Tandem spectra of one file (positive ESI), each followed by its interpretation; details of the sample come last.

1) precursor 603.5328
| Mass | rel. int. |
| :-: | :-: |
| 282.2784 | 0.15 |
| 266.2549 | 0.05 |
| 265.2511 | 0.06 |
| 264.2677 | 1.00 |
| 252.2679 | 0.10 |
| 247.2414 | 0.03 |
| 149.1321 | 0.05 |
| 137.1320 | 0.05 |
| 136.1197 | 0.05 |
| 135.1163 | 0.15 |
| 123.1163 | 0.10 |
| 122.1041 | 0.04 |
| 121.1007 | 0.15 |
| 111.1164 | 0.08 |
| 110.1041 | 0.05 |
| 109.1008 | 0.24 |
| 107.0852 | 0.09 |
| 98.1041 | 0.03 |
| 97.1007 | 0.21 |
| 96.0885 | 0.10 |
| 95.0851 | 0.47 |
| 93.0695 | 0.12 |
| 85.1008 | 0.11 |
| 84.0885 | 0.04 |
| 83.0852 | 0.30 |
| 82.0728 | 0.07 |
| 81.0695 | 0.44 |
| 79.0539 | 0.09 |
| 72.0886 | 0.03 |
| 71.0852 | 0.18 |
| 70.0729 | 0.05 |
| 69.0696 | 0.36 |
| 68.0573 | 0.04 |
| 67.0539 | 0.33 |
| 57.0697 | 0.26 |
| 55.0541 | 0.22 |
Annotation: Ion formula C39H71O4+; adduct and structure open. Class: Glycerolipids. Estimated probability 0.93. Observed at 913 s.
Peak assignments: 265.2511 = C18H33O+; 149.1321 = C11H17+; 137.1320 = C10H17+; 135.1163 = C10H15+; 123.1163 = C9H15+; 121.1007 = C9H13+; 111.1164 = C8H15+; 109.1008 = C8H13+; 107.0852 = C8H11+; 97.1007 = C7H13+; 95.0851 = C7H11+; 93.0695 = C7H9+; 85.1008 = C6H13+; 83.0852 = C6H11+; 81.0695 = C6H9+; 79.0539 = C6H7+; 71.0852 = C5H11+; 69.0696 = C5H9+; 67.0539 = C5H7+; 57.0697 = C4H9+; 55.0541 = C4H7+

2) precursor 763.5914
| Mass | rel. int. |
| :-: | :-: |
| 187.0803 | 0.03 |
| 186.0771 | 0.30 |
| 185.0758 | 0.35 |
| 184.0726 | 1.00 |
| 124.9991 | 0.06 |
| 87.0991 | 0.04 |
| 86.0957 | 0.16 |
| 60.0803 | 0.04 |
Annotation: Ion formula probably C41H84N2O8P+. Estimated probability 0.68. Observed at 913 s.
Peak assignments: 184.0726 = C5H15NO4P+; 124.9991 = C2H6O4P+; 86.0957 = C5H12N+

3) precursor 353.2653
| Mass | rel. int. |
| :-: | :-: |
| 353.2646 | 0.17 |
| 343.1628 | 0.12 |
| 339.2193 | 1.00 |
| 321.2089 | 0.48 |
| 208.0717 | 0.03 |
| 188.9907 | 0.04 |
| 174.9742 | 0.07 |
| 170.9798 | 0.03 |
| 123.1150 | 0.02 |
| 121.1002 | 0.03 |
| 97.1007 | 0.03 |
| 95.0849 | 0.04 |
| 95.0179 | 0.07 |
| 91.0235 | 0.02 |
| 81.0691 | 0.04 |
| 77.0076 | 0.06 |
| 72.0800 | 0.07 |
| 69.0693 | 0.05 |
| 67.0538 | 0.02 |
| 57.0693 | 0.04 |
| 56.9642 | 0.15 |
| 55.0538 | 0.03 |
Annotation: Ion formula C19H38NaO4+; adduct and structure open. Another ion of the same compound would help confirm this. Much of the strong signal is not assigned to this ion. Observed at 914 s.

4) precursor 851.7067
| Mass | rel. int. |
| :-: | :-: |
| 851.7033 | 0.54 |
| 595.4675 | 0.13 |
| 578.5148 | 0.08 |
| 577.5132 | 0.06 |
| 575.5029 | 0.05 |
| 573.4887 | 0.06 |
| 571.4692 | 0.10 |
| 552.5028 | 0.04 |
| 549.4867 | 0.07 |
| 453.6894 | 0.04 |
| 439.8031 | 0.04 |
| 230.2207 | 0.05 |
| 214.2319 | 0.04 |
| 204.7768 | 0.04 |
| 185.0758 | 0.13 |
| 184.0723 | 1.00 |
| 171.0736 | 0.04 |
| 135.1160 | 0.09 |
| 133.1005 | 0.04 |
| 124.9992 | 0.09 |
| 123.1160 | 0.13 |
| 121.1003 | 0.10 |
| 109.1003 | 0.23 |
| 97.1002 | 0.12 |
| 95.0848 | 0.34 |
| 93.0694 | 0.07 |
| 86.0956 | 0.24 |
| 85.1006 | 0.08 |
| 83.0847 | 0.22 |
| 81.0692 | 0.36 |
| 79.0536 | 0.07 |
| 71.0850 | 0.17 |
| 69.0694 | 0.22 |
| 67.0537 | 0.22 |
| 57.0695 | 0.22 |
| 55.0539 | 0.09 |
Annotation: By mass alone: 135.1160 C10H15+, 123.1160 C9H15+, 121.1003 C9H13+, 109.1003 C8H13+, 97.1002 C7H13+, 95.0848 C7H11+, 93.0694 C7H9+, 86.0956 C5H12N+, 85.1006 C6H13+, 83.0847 C6H11+, 81.0692 C6H9+, 79.0536 C6H7+, 71.0850 C5H11+, 69.0694 C5H9+, 67.0537 C5H7+, 57.0695 C4H9+, 55.0539 C4H7+. Observed at 915 s.

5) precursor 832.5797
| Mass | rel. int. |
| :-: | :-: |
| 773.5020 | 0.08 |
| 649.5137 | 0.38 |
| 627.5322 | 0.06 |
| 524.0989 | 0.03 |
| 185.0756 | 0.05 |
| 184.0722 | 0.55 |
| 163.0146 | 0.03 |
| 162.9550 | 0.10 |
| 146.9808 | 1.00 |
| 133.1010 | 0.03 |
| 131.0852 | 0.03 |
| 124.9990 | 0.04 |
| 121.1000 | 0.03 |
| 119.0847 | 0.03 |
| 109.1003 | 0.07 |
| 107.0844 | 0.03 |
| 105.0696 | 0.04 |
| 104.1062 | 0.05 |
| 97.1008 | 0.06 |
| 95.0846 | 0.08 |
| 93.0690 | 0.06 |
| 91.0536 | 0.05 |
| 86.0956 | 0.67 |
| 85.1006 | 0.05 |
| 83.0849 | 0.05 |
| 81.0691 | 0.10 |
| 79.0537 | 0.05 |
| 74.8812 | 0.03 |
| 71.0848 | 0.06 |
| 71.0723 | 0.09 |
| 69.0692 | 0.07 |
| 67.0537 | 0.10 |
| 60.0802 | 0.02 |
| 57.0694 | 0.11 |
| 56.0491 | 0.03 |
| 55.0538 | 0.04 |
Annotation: C46H84NNaO8P+; most likely C46H84NO8P as [M+Na]+. No structure assigned. Class: Glycerophospholipids. Estimated probability 0.83. Observed at 918 s.
Peak assignments: 773.5020 = C43H75NaO8P+ (C3H9N lost); 627.5322 = C41H71O4+; 146.9808 = C2H5NaO4P+; 109.1003 = C8H13+; 105.0696 = C8H9+; 104.1062 = C5H14NO+; 97.1008 = C7H13+; 95.0846 = C7H11+; 93.0690 = C7H9+; 91.0536 = C7H7+; 86.0956 = C5H12N+; 85.1006 = C6H13+; 83.0849 = C6H11+; 81.0691 = C6H9+; 79.0537 = C6H7+; 71.0848 = C5H11+; 69.0692 = C5H9+; 67.0537 = C5H7+; 57.0694 = C4H9+; 55.0538 = C4H7+

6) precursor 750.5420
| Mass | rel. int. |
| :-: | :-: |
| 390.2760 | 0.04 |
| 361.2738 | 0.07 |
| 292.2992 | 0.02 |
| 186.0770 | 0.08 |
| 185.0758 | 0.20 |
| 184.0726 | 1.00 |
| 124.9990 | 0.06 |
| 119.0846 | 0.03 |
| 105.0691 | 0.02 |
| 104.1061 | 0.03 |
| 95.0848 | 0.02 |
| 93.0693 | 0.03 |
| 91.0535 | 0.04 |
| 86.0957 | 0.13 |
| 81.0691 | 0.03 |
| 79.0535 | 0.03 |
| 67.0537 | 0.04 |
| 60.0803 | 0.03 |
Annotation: Ion formula probably C43H77NO7P+. Observed at 918 s.
Peak assignments: 390.2760 = C27H36NO+; 184.0726 = C5H15NO4P+; 124.9990 = C2H6O4P+; 86.0957 = C5H12N+

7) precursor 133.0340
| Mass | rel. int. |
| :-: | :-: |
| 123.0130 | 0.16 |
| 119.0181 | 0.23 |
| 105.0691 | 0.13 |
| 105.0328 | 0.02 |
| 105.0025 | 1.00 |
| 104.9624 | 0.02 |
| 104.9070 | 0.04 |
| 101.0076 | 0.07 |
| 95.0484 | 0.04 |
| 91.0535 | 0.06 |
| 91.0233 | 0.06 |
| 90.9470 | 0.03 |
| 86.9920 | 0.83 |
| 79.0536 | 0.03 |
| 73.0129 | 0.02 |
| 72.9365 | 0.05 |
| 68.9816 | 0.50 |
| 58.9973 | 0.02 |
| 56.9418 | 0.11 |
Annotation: Reads as magnesium adduct ion (MgC3H9O4+). Estimated probability 0.97. Observed at 918 s.

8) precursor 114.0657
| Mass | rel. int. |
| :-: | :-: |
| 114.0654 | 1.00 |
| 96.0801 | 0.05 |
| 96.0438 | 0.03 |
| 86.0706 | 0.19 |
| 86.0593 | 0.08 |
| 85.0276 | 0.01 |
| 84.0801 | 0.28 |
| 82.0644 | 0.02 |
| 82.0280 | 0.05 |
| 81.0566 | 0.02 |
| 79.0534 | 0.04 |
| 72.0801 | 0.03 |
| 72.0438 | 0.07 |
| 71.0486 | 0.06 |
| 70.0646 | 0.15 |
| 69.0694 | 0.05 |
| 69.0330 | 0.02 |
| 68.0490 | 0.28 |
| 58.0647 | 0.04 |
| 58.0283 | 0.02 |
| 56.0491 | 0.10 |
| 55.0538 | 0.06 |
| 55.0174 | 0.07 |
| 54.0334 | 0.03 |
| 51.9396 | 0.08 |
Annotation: C4H8N3O+; most likely C4H7N3O as [M+H]+. No structure assigned. Observed at 919 s.

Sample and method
Species: Homo sapiens
Acquired on: Orbitrap Fusion Lumos
Sample metadata: method: C18 HSS T3, positive mode; material: plasma (NIST RM 8231 suite); group: suite 1 material C; extract: cold ethanol protein precipitation
Title: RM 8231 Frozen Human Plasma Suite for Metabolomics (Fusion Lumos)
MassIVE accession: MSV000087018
